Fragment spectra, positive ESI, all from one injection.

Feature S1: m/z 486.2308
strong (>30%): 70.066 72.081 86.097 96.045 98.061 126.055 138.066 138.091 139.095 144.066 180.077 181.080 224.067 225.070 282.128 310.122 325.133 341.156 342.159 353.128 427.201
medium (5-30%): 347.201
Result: By mass alone: 144.066 C6H10NO3+, 138.091 C8H12NO+, 138.066 C6H8N3O+, 126.055 C6H8NO2+, 98.061 C5H8NO+, 96.045 C5H6NO+, 86.097 C5H12N+. Often a marker: 86.097 (leucine or isoleucine immonium); isomers are possible. No confident formula. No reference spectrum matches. It comes off at 9.4 min.

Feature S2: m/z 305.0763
strong (>30%): 116.050 [C8H6N+] 144.044 [C9H6NO+] 172.039 [C10H6NO2+] 190.050 [C10H8NO3+] 305.077 [C14H13N2O6+ precursor]
medium (5-30%): 140.071 152.079 167.056 170.060 [C11H8NO+] 187.087 [C11H11N2O+] 189.066 [C10H9N2O2+] 199.050 [C11H7N2O2+] 201.066 [C11H9N2O2+] 215.081 [C12H11N2O2+ loss of C2H2O4] 241.060 [C13H9N2O3+ loss of CH2O2 + H2O] 287.066 [C14H11N2O5+ loss of H2O]
weak (<5%): 79.055 [C6H7+] 95.086 162.055 [C9H8NO2+] 173.071 [C10H9N2O+] 245.056 [C12H9N2O4+ loss of C2H4O2] 264.071
Result: [M+H]+ of C14H12N2O6; a weak lead is 2-(2-oxo-1,2-dihydroquinoline-4-carboxamido)succinic acid, O=C(O)CC(NC(=O)c1cc(O)nc2ccccc12)C(=O)O or something close to it. (p = 0.50). It comes off at 9.4 min.
Candidates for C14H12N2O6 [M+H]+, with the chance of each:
2-(2-oxo-1,2-dihydroquinoline-4-carboxamido)succinic acid, O=C(O)CC(NC(=O)c1cc(O)nc2ccccc12)C(=O)O, p=30%
none of these, p=70%

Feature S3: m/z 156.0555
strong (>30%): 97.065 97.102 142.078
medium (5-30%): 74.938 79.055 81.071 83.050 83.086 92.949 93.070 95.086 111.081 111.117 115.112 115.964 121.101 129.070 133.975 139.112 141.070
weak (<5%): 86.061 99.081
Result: By mass alone: 93.070 C7H9+, 83.050 C5H7O+. No confident formula. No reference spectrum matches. It comes off at 9.4 min.

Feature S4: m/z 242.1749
strong (>30%): 81.070 [C6H9+] 95.086 [C7H11+] 151.050 155.086 185.038 197.129 198.999 225.167
medium (5-30%): 79.055 [C6H7+] 85.065 [C5H9O+] 86.097 91.055 [C7H7+] 93.070 [C7H9+] 100.040 105.070 [C8H9+] 107.086 [C8H11+] 123.081 [C8H11O+] 130.050 133.101 [C10H13+] 169.006 183.022 183.117
Result: Best ion formula, uncertain: C13H24NO3+. (p = 0.86). It comes off at 9.4 min.

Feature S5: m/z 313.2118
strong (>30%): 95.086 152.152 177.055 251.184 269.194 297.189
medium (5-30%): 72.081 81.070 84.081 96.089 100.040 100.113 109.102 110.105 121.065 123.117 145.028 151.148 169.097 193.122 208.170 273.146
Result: The ion is C16H29N2O4+. A better scan would help confirm this. It comes off at 9.4 min.

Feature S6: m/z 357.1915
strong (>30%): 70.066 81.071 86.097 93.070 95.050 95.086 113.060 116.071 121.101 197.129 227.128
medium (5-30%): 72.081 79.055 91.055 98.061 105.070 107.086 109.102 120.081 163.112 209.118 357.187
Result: By mass alone: 163.112 C11H15O+, 121.101 C9H13+, 120.081 C8H10N+, 116.071 C5H10NO2+, 113.060 C6H9O2+, 109.102 C8H13+, 107.086 C8H11+, 105.070 C8H9+, 98.061 C5H8NO+, 95.086 C7H11+, 95.050 C6H7O+, 93.070 C7H9+, 91.055 C7H7+, 86.097 C5H12N+. Often a marker: 120.081 (phenylalanine immonium), 91.055 (benzyl or tropylium), 86.097 (leucine or isoleucine immonium); isomers are possible. No confident formula. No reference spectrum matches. It comes off at 9.4 min.

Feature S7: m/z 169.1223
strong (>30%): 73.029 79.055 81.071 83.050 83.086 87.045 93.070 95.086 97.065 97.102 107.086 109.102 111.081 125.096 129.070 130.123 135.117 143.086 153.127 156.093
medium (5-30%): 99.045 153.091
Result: Precursor loses C2H4O2 to 109.102. By mass alone: 153.127 C10H17O+, 153.091 C9H13O2+, 135.117 C10H15+, 125.096 C8H13O+, 111.081 C7H11O+, 109.102 C8H13+, 107.086 C8H11+, 99.045 C5H7O2+, 97.102 C7H13+, 97.065 C6H9O+, 95.086 C7H11+, 93.070 C7H9+, 87.045 C4H7O2+, 83.086 C6H11+. No confident formula. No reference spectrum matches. It comes off at 9.4 min.

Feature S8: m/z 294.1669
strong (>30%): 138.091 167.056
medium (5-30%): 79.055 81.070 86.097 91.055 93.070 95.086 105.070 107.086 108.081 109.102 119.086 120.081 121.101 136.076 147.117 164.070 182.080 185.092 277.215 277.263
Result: By mass alone: 167.056 C6H7N4O2+, 138.091 C8H12NO+, 121.101 C9H13+, 109.102 C8H13+, 108.081 C7H10N+, 107.086 C8H11+, 95.086 C7H11+, 93.070 C7H9+, 91.055 C7H7+, 86.097 C5H12N+, 81.070 C6H9+. Often a marker: 91.055 (benzyl or tropylium), 86.097 (leucine or isoleucine immonium); isomers are possible. No confident formula. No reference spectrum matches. It comes off at 9.5 min.

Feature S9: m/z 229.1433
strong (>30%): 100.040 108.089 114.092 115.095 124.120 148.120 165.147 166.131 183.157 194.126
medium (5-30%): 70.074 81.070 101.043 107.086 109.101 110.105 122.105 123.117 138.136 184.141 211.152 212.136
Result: The ion is C12H21O4+. This ion alone may not settle the call. Much of the strong signal is not assigned to this ion. It comes off at 9.5 min.

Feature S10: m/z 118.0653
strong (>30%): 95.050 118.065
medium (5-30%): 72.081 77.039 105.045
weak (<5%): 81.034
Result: Best ion formula, uncertain: C8H8N+. It comes off at 9.5 min.

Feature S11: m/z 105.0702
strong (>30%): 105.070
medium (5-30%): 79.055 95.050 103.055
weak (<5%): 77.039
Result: The ion is C8H9+. It comes off at 9.5 min.

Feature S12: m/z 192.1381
strong (>30%): 109.102 [C8H13+ loss of C4H5NO]
medium (5-30%): 81.070 [C6H9+] 105.070 [C8H9+ loss of C4H9NO] 107.086 [C8H11+ loss of C4H7NO] 119.086 [C9H11+ loss of C3H7NO] 146.060 147.117 [C11H15+ loss of CH3NO] 164.143 [C11H18N+ loss of CO] 192.138 [C12H18NO+ precursor]
weak (<5%): 79.055 91.055 [C7H7+] 93.070 95.086 108.081 122.097 130.065 132.045 174.055
Result: Likely formula C12H17NO ([M+H]+, ion C12H18NO+). (p = 0.77). It comes off at 9.5 min.

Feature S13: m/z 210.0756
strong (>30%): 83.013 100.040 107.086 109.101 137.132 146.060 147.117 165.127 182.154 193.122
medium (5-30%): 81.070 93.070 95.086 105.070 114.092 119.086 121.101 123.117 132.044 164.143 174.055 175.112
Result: Likely formula C10H11NO4 ([M+H]+, ion C10H12NO4+). It comes off at 9.5 min.

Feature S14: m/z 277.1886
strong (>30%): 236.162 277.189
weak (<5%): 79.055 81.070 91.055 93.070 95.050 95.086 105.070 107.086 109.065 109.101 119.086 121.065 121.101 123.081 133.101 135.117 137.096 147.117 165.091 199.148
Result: By mass alone: 137.096 C9H13O+, 121.101 C9H13+, 107.086 C8H11+, 95.086 C7H11+, 93.070 C7H9+, 81.070 C6H9+. No confident formula. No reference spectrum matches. It comes off at 9.5 min.

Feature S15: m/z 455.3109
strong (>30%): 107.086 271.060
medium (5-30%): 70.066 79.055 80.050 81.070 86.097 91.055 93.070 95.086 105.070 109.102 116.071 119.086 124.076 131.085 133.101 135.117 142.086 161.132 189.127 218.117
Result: By mass alone: 161.132 C12H17+, 142.086 C7H12NO2+, 135.117 C10H15+, 133.101 C10H13+, 131.085 C10H11+, 124.076 C7H10NO+, 119.086 C9H11+, 116.071 C5H10NO2+, 109.102 C8H13+, 107.086 C8H11+, 105.070 C8H9+, 95.086 C7H11+, 93.070 C7H9+, 91.055 C7H7+, 86.097 C5H12N+, 81.070 C6H9+, 79.055 C6H7+. Often a marker: 86.097 (leucine or isoleucine immonium); isomers are possible. No confident formula. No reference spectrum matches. It comes off at 9.5 min.

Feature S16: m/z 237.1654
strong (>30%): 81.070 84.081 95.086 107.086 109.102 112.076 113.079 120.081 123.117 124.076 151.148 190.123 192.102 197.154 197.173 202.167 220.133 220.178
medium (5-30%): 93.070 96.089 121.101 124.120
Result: By mass alone: 151.148 C11H19+, 121.101 C9H13+, 107.086 C8H11+, 93.070 C7H9+, 81.070 C6H9+. No confident formula. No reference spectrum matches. It comes off at 9.6 min.

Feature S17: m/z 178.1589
strong (>30%): 122.105 123.117 [C9H15+ loss of C3H5N] 160.120 178.159 [C12H20N+ precursor]
medium (5-30%): 81.070 [C6H9+ loss of C6H11N] 95.086 [C7H11+ loss of C5H9N] 105.070 [C8H9+ loss of C4H11N] 106.074 107.086 [C8H11+ loss of C4H9N] 108.081 [C7H10N+ loss of C5H10] 108.089 109.102 [C8H13+ loss of C4H7N] 119.086 [C9H11+ loss of C3H9N] 120.089 121.101 [C9H13+ loss of C3H7N] 122.096 [C8H12N+ loss of C4H8] 132.089 133.101 [C10H13+ loss of C2H7N] 136.112 [C9H14N+ loss of C3H6] 145.097 150.136 161.132 [C12H17+ loss of NH3]
Result: Likely formula C12H19N ([M+H]+, ion C12H20N+). (p = 0.89). It comes off at 9.6 min.

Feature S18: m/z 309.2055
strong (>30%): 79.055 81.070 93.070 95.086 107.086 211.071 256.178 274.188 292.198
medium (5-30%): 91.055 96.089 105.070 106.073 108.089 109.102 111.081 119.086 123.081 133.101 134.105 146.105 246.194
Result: Best ion formula, uncertain: C18H29O4+. A better scan would help confirm this. Much of the strong signal is not assigned to this ion. It comes off at 9.6 min.

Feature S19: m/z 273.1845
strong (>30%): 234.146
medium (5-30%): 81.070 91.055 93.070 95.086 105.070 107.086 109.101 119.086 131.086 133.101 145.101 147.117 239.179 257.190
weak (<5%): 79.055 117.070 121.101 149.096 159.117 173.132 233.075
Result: The ion is C18H25O2+. This ion alone may not settle the call. Much of the strong signal is not assigned to this ion. It comes off at 9.6 min.

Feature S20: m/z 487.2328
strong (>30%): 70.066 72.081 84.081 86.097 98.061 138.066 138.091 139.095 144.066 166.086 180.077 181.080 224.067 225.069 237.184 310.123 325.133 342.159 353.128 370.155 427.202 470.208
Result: Precursor loses NH3 to 470.208. By mass alone: 144.066 C6H10NO3+, 138.091 C8H12NO+, 138.066 C6H8N3O+, 98.061 C5H8NO+, 86.097 C5H12N+, 84.081 C5H10N+. Often a marker: 86.097 (leucine or isoleucine immonium), 84.081 (lysine or pipecolate immonium); isomers are possible. No confident formula. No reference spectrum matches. It comes off at 9.6 min.

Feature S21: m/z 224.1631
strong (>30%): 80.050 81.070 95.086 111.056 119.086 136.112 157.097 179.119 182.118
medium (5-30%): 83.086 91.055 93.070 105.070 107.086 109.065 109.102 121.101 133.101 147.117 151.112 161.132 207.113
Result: Precursor loses C3H6 to 182.118, C3H9NO2 to 133.101. By mass alone: 161.132 C12H17+, 151.112 C10H15O+, 147.117 C11H15+, 136.112 C9H14N+, 133.101 C10H13+, 121.101 C9H13+, 119.086 C9H11+, 109.102 C8H13+, 109.065 C7H9O+, 107.086 C8H11+, 105.070 C8H9+, 95.086 C7H11+, 93.070 C7H9+, 91.055 C7H7+, 83.086 C6H11+, 81.070 C6H9+. Often a marker: 91.055 (benzyl or tropylium); isomers are possible. No confident formula. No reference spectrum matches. It comes off at 9.7 min.

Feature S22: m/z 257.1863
strong (>30%): 81.070 [C6H9+] 95.086 [C7H11+] 109.101 [C8H13+] 151.148 [C11H19+]
medium (5-30%): 119.086 [C9H11+] 137.096 [C9H13O+] 212.164 [C12H22NO2+ loss of CH3NO] 257.189 [C13H25N2O3+ precursor]
weak (<5%): 79.055 85.102 93.070 97.065 105.070 109.065 [C7H9O+] 113.096 [C7H13O+] 121.101 133.101 145.101 161.133 179.143 193.159 221.153
Result: Likely formula C13H24N2O3 ([M+H]+, ion C13H25N2O3+). A better scan would help confirm this. (p = 0.71). It comes off at 9.7 min.

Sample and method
Species: Streptomyces clavuligerus
Acquired on: Q Exactive
This injection: genotype: nocE overexpression; extract: methanol
Title: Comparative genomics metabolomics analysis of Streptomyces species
